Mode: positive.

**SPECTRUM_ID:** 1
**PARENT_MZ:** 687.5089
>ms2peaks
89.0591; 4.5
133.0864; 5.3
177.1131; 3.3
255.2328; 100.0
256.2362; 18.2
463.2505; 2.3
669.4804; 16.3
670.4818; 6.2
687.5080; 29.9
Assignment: Best ion formula, uncertain: C35H73O12+. What was isolated is the M+2 isotope of that ion. Confidence 0.65. RT = 6.9 min

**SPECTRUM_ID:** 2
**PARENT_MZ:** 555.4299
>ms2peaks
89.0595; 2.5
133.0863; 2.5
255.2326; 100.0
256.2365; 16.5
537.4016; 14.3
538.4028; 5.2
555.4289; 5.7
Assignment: Likely formula C29H60O9 ([M+H]+, ion C29H61O9+). What was isolated is the M+2 isotope of that ion. Confidence 0.71. RT = 6.9 min

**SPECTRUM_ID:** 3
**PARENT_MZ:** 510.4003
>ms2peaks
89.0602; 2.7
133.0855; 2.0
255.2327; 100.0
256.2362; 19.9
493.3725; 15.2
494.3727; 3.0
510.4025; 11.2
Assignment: Tentatively CCCCCCCCCCCCCC(=O)OCCOCCOCCOCCOCCOCCO or a related isomer (C26H52O8, [M+NH4]+). Likely class: Fatty Acyls. Confidence 0.60. RT = 6.9 min.
Ranked candidates for C26H52O8 [M+NH4]+: CCCCCCCCCCCCCC(=O)OCCOCCOCCOCCOCCOCCO (0.60); other (0.40)
Peaks: 255.2327 = C16H31O2+; 493.3725 = C26H53O8+ (loss of NH3); 510.4025 = precursor

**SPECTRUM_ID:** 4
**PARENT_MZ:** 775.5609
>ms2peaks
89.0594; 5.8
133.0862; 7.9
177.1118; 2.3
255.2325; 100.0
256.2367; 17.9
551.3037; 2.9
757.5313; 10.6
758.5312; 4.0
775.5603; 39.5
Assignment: Best ion formula, uncertain: C39H81O14+. What was isolated is the M+2 isotope of that ion. Confidence 0.67. RT = 6.8 min

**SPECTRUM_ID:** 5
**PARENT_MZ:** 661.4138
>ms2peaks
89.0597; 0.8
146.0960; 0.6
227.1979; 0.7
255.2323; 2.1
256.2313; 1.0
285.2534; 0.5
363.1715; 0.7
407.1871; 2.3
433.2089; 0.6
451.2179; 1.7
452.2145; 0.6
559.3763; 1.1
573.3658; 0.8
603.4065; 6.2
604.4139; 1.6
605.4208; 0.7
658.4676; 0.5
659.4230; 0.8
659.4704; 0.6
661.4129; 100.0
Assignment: Likely formula C32H62O12 ([M+Na]+, ion C32H62NaO12+). A better scan would help confirm this. Confidence 0.88. RT = 6.9 min.
Ranked candidates for C32H62O12 [M+Na]+: CCCCCCCCCCCCCC(=O)OCCOCCOCCOCCOCCOCCOCCOCCOCC(=O)O (in silico) (0.17); other (0.83)
Peaks: 89.0597 = C4H9O2+; 255.2323 = C16H31O2+; 407.1871 = C16H32NaO10+; 573.3658 = C30H53O10+ (loss of C2H9NaO2); 603.4065 = C30H60NaO10+ (loss of C2H2O2); 605.4208 = C30H62NaO10+ (loss of C2O2); 661.4129 = precursor

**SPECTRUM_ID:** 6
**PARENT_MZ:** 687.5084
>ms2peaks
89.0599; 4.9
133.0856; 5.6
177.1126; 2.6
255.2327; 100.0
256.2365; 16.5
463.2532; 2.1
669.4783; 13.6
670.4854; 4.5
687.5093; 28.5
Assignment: Likely formula C35H72O12 ([M+H]+, ion C35H73O12+). Likely class: Organooxygen compounds. What was isolated is the M+2 isotope of that ion. Confidence 0.70. RT = 6.9 min

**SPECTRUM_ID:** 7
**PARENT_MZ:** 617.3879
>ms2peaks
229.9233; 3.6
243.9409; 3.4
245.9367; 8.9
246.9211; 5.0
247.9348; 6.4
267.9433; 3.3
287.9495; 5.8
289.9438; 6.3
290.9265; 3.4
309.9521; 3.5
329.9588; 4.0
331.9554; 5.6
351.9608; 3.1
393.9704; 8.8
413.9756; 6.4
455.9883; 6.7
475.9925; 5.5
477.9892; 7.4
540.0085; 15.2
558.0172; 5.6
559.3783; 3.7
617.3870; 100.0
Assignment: Best ion formula, uncertain: C30H58NaO11+. A better scan would help confirm this. RT = 6.9 min

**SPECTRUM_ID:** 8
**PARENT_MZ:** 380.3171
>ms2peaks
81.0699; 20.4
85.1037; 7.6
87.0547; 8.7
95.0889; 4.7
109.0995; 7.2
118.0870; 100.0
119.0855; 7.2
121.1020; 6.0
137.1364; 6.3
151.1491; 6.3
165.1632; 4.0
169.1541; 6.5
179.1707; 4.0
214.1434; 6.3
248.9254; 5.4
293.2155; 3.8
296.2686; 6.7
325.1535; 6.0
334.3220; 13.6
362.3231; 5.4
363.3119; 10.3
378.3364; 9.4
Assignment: A weak lead: FA 18:2 amide of valine, C23H41NO3, [M+H]+. Confidence 0.59. RT = 7.1 min.
Peaks: 81.0699 = C6H9+; 118.0870 = C5H12NO2+; 119.0855 = C9H11+; 121.1020 = C9H13+; 151.1491 = C11H19+; 165.1632 = C12H21+; 214.1434 = C11H20NO3+ (loss of C12H22); 363.3119 = C23H41NO2+•

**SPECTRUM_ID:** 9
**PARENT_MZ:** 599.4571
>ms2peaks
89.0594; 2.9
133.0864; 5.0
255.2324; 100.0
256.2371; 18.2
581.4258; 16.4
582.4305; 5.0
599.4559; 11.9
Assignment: Best ion formula, uncertain: C40H59N2O2+. This spectrum alone may not be enough to confirm it. Confidence 0.62. RT = 6.9 min.
Ranked candidates for C20H29NO [2M+H]+: 2-Undecyl-4(1H)-quinolinone, CCCCCCCCCCCc1cc(=O)c2ccccc2[nH]1 (0.30); other (0.70)
Peaks: 255.2324 = C16H31O2+; 581.4258 = C40H55NO2+•; 599.4559 = precursor

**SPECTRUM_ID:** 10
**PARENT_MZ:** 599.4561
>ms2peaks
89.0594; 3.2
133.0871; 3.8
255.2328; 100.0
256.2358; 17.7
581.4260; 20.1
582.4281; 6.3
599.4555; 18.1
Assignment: Best ion formula, uncertain: C31H65O10+. What was isolated is the M+2 isotope of that ion. Confidence 0.59. RT = 6.9 min

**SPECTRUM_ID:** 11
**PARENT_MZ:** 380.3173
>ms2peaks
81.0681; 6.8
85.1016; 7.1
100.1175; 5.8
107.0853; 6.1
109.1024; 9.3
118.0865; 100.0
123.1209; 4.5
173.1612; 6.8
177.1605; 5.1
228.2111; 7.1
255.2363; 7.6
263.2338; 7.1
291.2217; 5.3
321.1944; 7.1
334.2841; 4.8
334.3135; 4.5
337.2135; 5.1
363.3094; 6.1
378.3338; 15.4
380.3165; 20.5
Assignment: A weak lead: FA 18:2 amide of valine, C23H41NO3, [M+H]+. Confidence 0.59. RT = 7.1 min.
Peaks: 85.1016 = C6H13+; 107.0853 = C8H11+; 118.0865 = C5H12NO2+; 380.3165 = precursor

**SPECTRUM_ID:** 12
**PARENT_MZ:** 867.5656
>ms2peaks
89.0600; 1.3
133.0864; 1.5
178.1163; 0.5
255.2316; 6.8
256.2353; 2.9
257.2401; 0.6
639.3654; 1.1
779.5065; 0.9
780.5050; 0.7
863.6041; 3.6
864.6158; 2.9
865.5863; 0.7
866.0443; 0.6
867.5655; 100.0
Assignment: Best ion formula, uncertain: C42H84NaO16+. This ion alone may not settle the call. RT = 6.8 min

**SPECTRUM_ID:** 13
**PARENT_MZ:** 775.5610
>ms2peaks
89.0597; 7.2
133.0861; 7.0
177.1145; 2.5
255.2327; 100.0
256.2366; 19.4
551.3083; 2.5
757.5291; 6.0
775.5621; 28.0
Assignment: Best ion formula, uncertain: C39H81O14+. What was isolated is the M+2 isotope of that ion. Confidence 0.64. RT = 6.9 min

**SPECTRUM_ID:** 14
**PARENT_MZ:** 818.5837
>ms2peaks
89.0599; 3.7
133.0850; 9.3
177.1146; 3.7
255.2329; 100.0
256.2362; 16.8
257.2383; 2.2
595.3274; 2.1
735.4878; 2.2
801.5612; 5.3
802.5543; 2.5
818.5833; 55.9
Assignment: [M+NH4]+ of C40H80O15; probably CCCCCCCCCCCCCC(=O)OCCOCCOCCOCCOCCOCCOCCOCCOCCOCCOCCOCCOCCO or a near isomer. Likely class: Fatty Acyls. Confidence 0.78. RT = 6.8 min.
Ranked candidates for C40H80O15 [M+NH4]+: CCCCCCCCCCCCCC(=O)OCCOCCOCCOCCOCCOCCOCCOCCOCCOCCOCCOCCOCCO (0.78); other (0.22)
Peaks: 255.2329 = C16H31O2+; 801.5612 = C40H81O15+ (loss of NH3); 818.5833 = precursor

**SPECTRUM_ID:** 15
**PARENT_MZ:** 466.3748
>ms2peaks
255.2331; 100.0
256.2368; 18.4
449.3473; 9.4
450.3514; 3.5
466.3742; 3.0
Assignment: Tentatively CCCCCCCCCCCCCC(=O)OCCOCCOCCOCCOCCO or a related isomer (C24H48O7, [M+NH4]+). Likely class: Fatty Acyls. Confidence 0.67. RT = 7.0 min.
Ranked candidates for C24H48O7 [M+NH4]+: CCCCCCCCCCCCCC(=O)OCCOCCOCCOCCOCCO (0.67); other (0.33)
Peaks: 255.2331 = C16H31O2+; 449.3473 = C24H49O7+ (loss of NH3); 466.3742 = precursor

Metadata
Source: Homo sapiens
MS platform: maXis impact HD
Material: stool (fecal swab)
Method: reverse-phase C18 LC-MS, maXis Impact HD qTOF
Extract: 90% ethanol-water
Dataset: American Gut Phase 1 - Metabolomics
MassIVE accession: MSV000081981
